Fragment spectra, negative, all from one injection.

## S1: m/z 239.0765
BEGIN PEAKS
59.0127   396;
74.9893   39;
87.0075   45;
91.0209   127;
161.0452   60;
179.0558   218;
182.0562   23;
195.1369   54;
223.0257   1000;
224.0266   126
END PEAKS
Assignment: Best ion formula, uncertain: C8H15O8-. This ion alone may not settle the call. Some main peaks are unassigned, so the spectrum may be mixed.

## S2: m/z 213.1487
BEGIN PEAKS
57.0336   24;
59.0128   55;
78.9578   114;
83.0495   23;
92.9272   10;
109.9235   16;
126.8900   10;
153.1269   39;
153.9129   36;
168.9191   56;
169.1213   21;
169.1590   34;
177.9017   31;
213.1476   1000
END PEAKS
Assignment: Best ion formula, uncertain: C12H21O3-.

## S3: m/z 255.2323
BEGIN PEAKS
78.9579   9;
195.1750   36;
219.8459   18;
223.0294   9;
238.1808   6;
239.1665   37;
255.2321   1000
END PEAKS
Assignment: Ion formula C16H31O2-; adduct and structure open.

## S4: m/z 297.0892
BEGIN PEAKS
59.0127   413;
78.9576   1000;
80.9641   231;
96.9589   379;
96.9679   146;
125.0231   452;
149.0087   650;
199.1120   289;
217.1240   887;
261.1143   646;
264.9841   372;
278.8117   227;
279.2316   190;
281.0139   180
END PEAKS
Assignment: Best ion formula, uncertain: C15H18ClO4-. This ion alone may not settle the call.

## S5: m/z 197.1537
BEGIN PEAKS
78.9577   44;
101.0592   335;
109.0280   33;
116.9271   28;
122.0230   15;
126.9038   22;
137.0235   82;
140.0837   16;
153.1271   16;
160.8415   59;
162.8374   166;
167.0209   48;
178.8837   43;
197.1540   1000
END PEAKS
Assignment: C12H21O2-; most likely C12H22O2 as [M-H]-. No structure assigned.

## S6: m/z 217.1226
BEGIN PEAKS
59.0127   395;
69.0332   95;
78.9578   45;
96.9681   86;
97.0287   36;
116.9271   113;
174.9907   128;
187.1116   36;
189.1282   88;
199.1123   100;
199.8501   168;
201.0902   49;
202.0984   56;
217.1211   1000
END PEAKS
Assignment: C14H17O2-; most likely C14H18O2 as [M-H]-. No structure assigned.

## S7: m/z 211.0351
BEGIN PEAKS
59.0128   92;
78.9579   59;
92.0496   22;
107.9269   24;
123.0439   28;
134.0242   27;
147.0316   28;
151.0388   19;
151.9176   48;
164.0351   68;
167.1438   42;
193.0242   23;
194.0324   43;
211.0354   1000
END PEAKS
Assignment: C8H7N2O5-; most likely C8H8N2O5 as [M-H]-. No structure assigned.

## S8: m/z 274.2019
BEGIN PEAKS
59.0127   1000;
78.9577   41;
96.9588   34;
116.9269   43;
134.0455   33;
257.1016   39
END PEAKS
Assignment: Best ion formula, uncertain: C14H28NO4-. Estimated probability 0.69.
Annotated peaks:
  59.0127 = C2H3O2-

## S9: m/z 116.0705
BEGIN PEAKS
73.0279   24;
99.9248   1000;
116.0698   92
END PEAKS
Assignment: Ion formula C5H10NO2-; adduct and structure open. Some main peaks are unassigned, so the spectrum may be mixed.

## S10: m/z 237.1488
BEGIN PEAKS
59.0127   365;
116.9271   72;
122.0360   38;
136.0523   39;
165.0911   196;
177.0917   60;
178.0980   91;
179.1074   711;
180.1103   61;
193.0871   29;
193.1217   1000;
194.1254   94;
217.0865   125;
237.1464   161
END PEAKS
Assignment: C14H21O3-; most likely C14H22O3 as [M-H]-. No structure assigned. Estimated probability 0.83.
Annotated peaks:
  237.1464 = precursor
  193.1217 = C12H17O2- (loss of C2H4O)
  165.0911 = C10H13O2- (loss of C4H8O)
  59.0127 = C2H3O2- (loss of C12H18O)

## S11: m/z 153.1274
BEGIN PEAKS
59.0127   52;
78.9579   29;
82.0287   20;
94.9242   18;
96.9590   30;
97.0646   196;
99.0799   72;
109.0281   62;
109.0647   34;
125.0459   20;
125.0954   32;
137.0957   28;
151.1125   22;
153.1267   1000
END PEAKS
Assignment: C10H17O-; most likely C10H18O as [M-H]-. No structure assigned. Estimated probability 0.71.
Annotated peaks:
  153.1267 = precursor
  137.0957 = C9H13O- (loss of CH4)
  125.0954 = C8H13O- (loss of C2H4)
  109.0647 = C7H9O- (loss of C3H8)
  99.0799 = C6H11O- (loss of C4H6)
  97.0646 = C6H9O- (loss of C4H8)

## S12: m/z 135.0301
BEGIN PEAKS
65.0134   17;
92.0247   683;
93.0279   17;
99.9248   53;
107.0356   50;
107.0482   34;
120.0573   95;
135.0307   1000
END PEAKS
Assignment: C5H3N4O-; most likely C5H4N4O as [M-H]-. No structure assigned. This scan alone may not settle the call. Estimated probability 0.83.
Annotated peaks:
  135.0307 = precursor
  107.0356 = C4H3N4- (loss of CO)
  92.0247 = C4H2N3- (loss of HNCO)
Ranked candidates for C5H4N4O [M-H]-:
  0.13 Hypoxanthine, Oc1ncnc2nc[nH]c12
  0.05 2-Hydroxypurine, O=c1ncc2[nH]cnc2[nH]1
  0.82 not listed

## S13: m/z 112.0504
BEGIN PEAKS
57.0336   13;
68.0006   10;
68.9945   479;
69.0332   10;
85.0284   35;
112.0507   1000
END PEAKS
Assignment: Best ion formula, uncertain: C4H6N3O-.

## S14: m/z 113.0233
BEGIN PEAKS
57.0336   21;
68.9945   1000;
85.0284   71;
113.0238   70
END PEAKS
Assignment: C5H5O3-; most likely C5H6O3 as [M-H]-. No structure assigned. Some main peaks are unassigned, so the spectrum may be mixed.

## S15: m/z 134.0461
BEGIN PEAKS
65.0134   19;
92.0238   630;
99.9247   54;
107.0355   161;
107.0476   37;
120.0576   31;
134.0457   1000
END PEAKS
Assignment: [M-H]- of C5H5N5; best candidate, uncertain: Adenine, Nc1nc[nH]c2ncnc1-2. This scan alone may not settle the call. Estimated probability 0.62.
Annotated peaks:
  134.0457 = precursor
  107.0355 = C4H3N4- (loss of HCN)
  92.0238 = C4H2N3- (loss of CH2N2)
Ranked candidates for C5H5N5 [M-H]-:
  0.62 Adenine, Nc1nc[nH]c2ncnc1-2
  0.38 not listed

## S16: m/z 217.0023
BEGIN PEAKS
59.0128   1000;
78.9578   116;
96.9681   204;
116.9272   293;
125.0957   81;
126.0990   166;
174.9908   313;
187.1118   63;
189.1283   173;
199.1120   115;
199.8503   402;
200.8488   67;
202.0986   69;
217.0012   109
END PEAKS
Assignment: Neutral losses: C2H2O to 174.9908. Low-mass fragments fit 59.0128 C2H3O2-.

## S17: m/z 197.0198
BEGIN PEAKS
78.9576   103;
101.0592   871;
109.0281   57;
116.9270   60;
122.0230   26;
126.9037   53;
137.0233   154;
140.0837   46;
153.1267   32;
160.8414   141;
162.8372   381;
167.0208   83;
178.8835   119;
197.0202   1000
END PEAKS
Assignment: C7H5N2O5-; most likely C7H6N2O5 as [M-H]-. No structure assigned.

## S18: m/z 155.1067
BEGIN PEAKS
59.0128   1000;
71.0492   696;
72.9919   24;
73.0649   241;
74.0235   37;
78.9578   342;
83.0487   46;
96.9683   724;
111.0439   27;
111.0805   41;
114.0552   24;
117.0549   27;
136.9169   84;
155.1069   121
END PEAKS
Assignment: C9H15O2-; most likely C9H16O2 as [M-H]-. No structure assigned. Estimated probability 0.85.
Annotated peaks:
  155.1069 = precursor
  111.0805 = C7H11O- (loss of C2H4O)
  83.0487 = C5H7O- (loss of C4H8O)
  73.0649 = C4H9O- (loss of C5H6O)
  71.0492 = C4H7O- (loss of C5H8O)
  59.0128 = C2H3O2- (loss of C7H12)

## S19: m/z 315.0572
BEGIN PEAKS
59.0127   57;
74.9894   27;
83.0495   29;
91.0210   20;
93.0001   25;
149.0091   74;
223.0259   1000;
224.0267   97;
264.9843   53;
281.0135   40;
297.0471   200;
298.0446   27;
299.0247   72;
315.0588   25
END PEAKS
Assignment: Ranked ion formulas (unconfirmed): C16H9F2N2O3- (score 0.84, explains 69%); C13H10F3N2O4- (score 0.09, explains 69%). Top candidate: [M-H]- of C16H10F2N2O3. Under C16H9F2N2O3-: main product ions: 297.0471 C16H7F2N2O2-, 59.0127 C2H3O2-.

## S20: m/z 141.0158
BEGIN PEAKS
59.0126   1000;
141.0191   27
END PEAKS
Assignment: Best ion formula, uncertain: C4H6NaO4-. This ion alone may not settle the call. Estimated probability 0.69.
Annotated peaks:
  59.0126 = C2H3O2- (loss of C2H3NaO2)

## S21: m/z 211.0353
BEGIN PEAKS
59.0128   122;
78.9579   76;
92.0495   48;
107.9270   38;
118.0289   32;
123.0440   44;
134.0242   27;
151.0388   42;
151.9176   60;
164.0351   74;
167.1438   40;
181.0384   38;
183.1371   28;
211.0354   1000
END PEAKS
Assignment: C8H7N2O5-; most likely C8H8N2O5 as [M-H]-. No structure assigned.

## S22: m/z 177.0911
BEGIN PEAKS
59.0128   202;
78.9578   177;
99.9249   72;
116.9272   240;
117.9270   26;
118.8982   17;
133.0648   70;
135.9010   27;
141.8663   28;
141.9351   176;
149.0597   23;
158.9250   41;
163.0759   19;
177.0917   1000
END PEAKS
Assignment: Ion formula C11H13O2-; adduct and structure open.

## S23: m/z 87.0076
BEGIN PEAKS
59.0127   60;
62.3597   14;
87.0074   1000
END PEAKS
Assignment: Best ion formula, uncertain: C3H3O3-. This scan alone may not settle the call. Estimated probability 0.73.
Annotated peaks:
  87.0074 = precursor
  59.0127 = C2H3O2- (loss of CO)
Ranked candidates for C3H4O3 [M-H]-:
  0.20 Glycidic acid, O=C(O)C1CO1
  0.04 2,3-dihydroxycyclopropan-1-one, O=C1C(O)C1O
  0.76 not listed

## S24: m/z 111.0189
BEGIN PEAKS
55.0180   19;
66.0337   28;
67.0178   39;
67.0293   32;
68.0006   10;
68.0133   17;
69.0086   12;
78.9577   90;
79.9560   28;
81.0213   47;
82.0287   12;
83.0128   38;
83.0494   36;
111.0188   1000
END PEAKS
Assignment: C4H3N2O2-; most likely C4H4N2O2 as [M-H]-. No structure assigned.

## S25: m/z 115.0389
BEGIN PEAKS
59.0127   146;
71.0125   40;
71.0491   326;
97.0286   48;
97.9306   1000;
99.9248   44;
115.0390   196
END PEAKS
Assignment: C5H7O3-; most likely C5H8O3 as [M-H]-. No structure assigned.

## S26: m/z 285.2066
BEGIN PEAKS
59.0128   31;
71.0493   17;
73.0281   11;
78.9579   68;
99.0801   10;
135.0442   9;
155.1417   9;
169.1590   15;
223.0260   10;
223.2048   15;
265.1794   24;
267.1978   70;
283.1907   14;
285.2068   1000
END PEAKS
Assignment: Low-mass fragments fit 169.1590 C11H21O-, 73.0281 C3H5O2-, 59.0128 C2H3O2-.

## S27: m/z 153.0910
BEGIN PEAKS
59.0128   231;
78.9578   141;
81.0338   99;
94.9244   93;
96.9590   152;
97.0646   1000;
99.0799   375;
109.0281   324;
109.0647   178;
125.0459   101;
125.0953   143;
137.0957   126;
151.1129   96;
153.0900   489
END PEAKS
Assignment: C9H13O2-; most likely C9H14O2 as [M-H]-. No structure assigned. Estimated probability 0.74.
Annotated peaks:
  153.0900 = precursor
  125.0953 = C8H13O- (loss of CO)
  109.0647 = C7H9O- (loss of C2H4O)
  109.0281 = C6H5O2- (loss of C3H8)
  99.0799 = C6H11O- (loss of C3H2O)
  97.0646 = C6H9O- (loss of C3H4O)
  81.0338 = C5H5O- (loss of C4H8O)
  59.0128 = C2H3O2- (loss of C7H10)

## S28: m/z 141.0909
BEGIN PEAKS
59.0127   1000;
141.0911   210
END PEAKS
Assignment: C8H13O2-; most likely C8H14O2 as [M-H]-. No structure assigned. Estimated probability 0.77.
Annotated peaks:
  141.0911 = precursor
  59.0127 = C2H3O2- (loss of C6H10)
Ranked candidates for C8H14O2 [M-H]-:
  0.09 3-Hexenyl acetate, CCC=CCCOC(C)=O
  0.91 not listed

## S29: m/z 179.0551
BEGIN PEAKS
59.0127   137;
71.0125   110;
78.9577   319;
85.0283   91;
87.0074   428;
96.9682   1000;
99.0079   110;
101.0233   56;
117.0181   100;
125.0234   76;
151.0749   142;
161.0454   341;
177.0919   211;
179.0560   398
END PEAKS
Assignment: Ion formula C6H11O6-; adduct and structure open.

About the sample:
Source given for the study: Rattus norvegicus
Acquired on: Thermo Q Exactive HF-X Orbitrap
Preparation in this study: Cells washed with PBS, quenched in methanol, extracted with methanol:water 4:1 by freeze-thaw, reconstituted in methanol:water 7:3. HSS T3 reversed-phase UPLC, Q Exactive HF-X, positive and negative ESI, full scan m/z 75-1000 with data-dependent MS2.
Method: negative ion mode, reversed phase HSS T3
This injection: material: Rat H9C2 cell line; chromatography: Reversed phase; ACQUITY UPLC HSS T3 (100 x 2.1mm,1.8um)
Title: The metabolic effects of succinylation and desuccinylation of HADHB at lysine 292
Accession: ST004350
